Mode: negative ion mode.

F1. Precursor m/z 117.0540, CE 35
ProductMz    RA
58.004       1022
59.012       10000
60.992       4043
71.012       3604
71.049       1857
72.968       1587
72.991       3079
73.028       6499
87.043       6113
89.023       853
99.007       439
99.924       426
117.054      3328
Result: Neutral losses: CH2O to 87.043, C2H6O to 71.012, C4H8 to 60.992. The spectrum may be mixed. Elutes at 220 s.

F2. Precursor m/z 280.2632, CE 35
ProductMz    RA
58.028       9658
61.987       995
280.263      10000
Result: Best ion formula, uncertain: C18H34NO-. Elutes at 239 s.

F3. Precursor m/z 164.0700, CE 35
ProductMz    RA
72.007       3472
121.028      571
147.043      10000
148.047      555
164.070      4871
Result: The ion is C9H10NO2-. A better scan would help confirm this. Elutes at 239 s.

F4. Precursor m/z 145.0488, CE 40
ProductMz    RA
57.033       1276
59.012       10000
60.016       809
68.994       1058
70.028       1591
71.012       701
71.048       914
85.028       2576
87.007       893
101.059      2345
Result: Neutral losses: CO2 to 101.059, C2H4O2 to 85.028. Elutes at 226 s.

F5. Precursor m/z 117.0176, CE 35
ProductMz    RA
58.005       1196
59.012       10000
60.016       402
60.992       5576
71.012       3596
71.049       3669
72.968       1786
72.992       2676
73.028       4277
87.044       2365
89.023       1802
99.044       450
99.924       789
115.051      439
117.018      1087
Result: Neutral losses: CO to 89.023, CO2 to 73.028, CH2O2 to 71.012. Elutes at 248 s.

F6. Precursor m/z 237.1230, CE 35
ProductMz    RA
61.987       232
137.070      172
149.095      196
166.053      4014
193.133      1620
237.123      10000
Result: Best ion formula, uncertain: C12H17N2O3-. A better scan would help confirm this. Elutes at 230 s.

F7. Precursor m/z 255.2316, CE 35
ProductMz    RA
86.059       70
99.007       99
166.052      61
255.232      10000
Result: The ion is C16H31O2-. Elutes at 226 s.

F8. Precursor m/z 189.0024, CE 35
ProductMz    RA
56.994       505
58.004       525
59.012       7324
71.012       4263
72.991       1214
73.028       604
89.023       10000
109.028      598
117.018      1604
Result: Best ion formula, uncertain: C6H5O7-. A better scan would help confirm this. Some main peaks are unassigned, so the spectrum may be mixed. Elutes at 229 s.

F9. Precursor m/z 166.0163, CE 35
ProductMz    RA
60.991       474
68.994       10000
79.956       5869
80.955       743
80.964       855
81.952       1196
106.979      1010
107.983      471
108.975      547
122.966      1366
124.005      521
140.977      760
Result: Reads as inorganic or metal-containing ion. The spectrum may be mixed. Elutes at 236 s.

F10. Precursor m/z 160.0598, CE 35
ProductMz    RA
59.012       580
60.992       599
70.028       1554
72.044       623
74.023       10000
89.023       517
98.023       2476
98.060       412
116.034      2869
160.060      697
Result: The ion is C6H10NO4-. Some main peaks are unassigned, so the spectrum may be mixed. Elutes at 242 s.

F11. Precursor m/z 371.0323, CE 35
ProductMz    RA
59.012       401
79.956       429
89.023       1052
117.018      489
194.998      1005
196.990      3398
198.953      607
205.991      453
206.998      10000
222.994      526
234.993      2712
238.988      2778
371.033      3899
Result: Ion C17H11N2O6S-, likely [M-H]- of C17H12N2O6S; structure open. Elutes at 236 s.

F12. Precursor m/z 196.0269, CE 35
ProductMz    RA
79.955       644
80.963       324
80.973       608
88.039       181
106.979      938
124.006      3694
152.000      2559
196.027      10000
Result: Ion C5H10NO5S-, likely [M-H]- of C5H11NO5S; structure open. Elutes at 245 s.

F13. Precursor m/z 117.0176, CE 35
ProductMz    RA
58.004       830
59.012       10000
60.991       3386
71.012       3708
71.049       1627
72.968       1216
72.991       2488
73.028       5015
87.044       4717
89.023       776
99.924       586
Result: Neutral losses: CO2 to 73.028, CH2O2 to 71.012. Elutes at 222 s.

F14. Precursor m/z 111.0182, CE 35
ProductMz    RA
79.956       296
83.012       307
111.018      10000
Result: Reads as inorganic or metal-containing ion. A better scan would help confirm this. Elutes at 248 s.

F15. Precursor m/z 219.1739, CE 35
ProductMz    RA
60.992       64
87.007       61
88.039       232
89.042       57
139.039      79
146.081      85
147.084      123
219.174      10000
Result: Best ion formula, uncertain: C15H23O-. A better scan would help confirm this. Elutes at 233 s.

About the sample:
Organism or sample type: Mus musculus
Instrument: Thermo Q Exactive Orbitrap
Preparation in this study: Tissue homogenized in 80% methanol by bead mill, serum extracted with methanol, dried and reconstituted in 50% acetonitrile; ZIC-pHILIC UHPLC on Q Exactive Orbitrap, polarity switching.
Sample metadata: time: embryonic day 10; material: maternal serum; genotype: wild type dam; treatment: 13C-glucose infusion of dam for 3 hours; health: normal pregnancy (euglycemic)
Title: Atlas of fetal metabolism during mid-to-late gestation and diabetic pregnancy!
